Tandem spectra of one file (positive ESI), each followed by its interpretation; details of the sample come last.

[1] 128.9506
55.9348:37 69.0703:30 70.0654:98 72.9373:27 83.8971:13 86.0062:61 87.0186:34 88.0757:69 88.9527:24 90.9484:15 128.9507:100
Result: Likely iron adduct ion: FeC2H3NO2+. A better scan would help confirm this. (p = 0.95). Retention time: 7.0 min.

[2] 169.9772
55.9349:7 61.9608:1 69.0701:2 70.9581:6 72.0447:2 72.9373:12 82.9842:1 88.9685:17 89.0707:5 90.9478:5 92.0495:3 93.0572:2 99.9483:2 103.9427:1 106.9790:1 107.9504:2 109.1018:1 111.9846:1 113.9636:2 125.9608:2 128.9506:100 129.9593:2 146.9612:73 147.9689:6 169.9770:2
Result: Likely inorganic or metal-containing ion. (p = 0.80). Retention time: 6.8 min.

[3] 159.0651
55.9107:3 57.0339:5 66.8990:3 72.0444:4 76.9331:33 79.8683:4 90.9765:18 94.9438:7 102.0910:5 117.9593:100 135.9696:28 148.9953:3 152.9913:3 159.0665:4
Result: Likely inorganic or metal-containing ion. (p = 0.80). Retention time: 6.9 min.

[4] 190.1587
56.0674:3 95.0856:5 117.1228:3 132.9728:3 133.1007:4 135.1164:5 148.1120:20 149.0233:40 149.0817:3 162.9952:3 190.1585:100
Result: Ion formula C13H20N+; adduct and structure open. A better scan would help confirm this. Retention time: 7.0 min.

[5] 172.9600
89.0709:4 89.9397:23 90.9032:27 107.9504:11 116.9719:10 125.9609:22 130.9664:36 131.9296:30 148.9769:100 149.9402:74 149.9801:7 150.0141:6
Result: Likely inorganic or metal-containing ion. (p = 0.80). Retention time: 6.9 min.

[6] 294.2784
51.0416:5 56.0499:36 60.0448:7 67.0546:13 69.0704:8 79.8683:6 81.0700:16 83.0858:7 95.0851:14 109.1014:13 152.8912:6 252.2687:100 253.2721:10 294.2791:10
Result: Tentative composition C19H36NO+. (p = 0.77). Retention time: 6.8 min.
Peak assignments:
56.0499 C3H6N+
60.0448 C2H6NO+
67.0546 C5H7+
69.0704 C5H9+
81.0700 C6H9+
83.0858 C6H11+
95.0851 C7H11+
109.1014 C8H13+
252.2687 C17H34N+ loss of C2H2O
294.2791 precursor
Possible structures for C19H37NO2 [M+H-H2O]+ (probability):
CCCCCCCCCCCCC=CC(O)C(C)NC(C)=O (in silico) (0.10)
CCCCCCCCCCCCCC=CC(O)CNC(C)=O (in silico) (0.04)
something else (0.86)

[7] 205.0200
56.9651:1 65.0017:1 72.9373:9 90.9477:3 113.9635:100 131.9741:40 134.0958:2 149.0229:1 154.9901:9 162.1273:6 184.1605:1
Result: Likely inorganic or metal-containing ion. (p = 0.80). Retention time: 6.9 min.

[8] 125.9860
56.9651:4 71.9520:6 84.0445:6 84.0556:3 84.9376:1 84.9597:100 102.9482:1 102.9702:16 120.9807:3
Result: Likely calcium adduct ion: CaC3H4NO2+. (p = 0.65). Retention time: 6.7 min.

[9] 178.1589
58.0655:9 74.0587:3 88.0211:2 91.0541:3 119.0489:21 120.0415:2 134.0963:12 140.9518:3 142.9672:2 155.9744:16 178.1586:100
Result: Tentative composition C12H20N+. Retention time: 6.9 min.

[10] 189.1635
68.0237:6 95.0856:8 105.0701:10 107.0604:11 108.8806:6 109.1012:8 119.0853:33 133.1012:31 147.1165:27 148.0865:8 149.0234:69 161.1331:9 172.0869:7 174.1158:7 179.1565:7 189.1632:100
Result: Ion formula C14H21+; adduct and structure open. (p = 1.00). Retention time: 7.1 min.
Peak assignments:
95.0856 C7H11+ loss of C7H10
105.0701 C8H9+ loss of C6H12
109.1012 C8H13+ loss of C6H8
119.0853 C9H11+ loss of C5H10
133.1012 C10H13+ loss of C4H8
147.1165 C11H15+ loss of C3H6
161.1331 C12H17+ loss of C2H4
189.1632 precursor
Possible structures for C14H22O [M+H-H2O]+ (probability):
C=C(C)C1CCC2(C)CCC(O)C=C2C1 (0.06)
CC1=CC2(C=CC(C)O2)C(C(C)C)CC1 (0.03)
7,7-dimethyl-6-methylidenetricyclo[6.2.1.01,5]undecan-3-ol, C=C1C2CC(O)CC23CCC(C3)C1(C)C (0.03)
something else (0.88)

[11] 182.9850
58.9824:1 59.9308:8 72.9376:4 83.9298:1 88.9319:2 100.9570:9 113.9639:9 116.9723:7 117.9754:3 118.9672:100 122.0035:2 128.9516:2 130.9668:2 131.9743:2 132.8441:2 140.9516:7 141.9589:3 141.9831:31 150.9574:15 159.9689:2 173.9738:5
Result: Likely inorganic or metal-containing ion. (p = 0.80). Retention time: 6.8 min.

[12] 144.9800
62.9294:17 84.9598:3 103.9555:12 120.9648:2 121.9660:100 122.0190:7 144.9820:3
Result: Likely inorganic or metal-containing ion. (p = 0.80). Retention time: 7.2 min.

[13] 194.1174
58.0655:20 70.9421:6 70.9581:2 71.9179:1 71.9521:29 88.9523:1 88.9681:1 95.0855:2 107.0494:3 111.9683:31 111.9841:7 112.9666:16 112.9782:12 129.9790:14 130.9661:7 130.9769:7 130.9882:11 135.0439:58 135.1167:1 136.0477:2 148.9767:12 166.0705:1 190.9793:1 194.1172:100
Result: C11H16NO2+; most likely C11H16NO2 as [M]+. No structure assigned. Retention time: 7.1 min.

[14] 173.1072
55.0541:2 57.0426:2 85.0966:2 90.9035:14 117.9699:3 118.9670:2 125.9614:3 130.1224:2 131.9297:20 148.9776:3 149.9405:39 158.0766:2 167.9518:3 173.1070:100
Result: Likely inorganic or metal-containing ion. (p = 0.80). Retention time: 7.2 min.

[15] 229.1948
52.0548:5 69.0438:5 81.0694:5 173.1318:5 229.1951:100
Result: Tentative composition C17H25+. (p = 0.59). Retention time: 7.1 min.
Peak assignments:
81.0694 C6H9+
173.1318 C13H17+ loss of C4H8
229.1951 precursor

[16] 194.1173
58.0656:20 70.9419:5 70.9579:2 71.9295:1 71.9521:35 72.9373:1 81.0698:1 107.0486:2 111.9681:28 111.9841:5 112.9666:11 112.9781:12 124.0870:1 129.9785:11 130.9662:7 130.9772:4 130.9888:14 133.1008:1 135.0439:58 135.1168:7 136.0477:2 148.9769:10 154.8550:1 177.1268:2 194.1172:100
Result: C11H16NO2+; most likely C11H16NO2 as [M]+. No structure assigned. Retention time: 6.7 min.

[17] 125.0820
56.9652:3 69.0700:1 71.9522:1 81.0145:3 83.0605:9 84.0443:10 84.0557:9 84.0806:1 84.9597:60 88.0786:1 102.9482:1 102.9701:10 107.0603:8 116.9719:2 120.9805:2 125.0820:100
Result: C5H9N4+; most likely C5H8N4 as [M+H]+. No structure assigned. Retention time: 7.1 min.

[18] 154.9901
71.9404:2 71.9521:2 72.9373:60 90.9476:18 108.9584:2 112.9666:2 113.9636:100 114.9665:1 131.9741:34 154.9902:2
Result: Likely inorganic or metal-containing ion. (p = 0.80). Retention time: 7.2 min.

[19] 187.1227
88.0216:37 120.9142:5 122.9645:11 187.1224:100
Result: Tentative composition C12H15N2+. A better scan would help confirm this. Retention time: 7.2 min.

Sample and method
Organism or sample type: Rattus norvegicus
Acquired on: Q Exactive
Setting: site MI
Method: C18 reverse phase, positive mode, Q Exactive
Extract: 50% MeOH
Material: cecum
Title: CMI - SEED - Cecum Metabolomics
Tags: rat, cecum, SEED, CMI
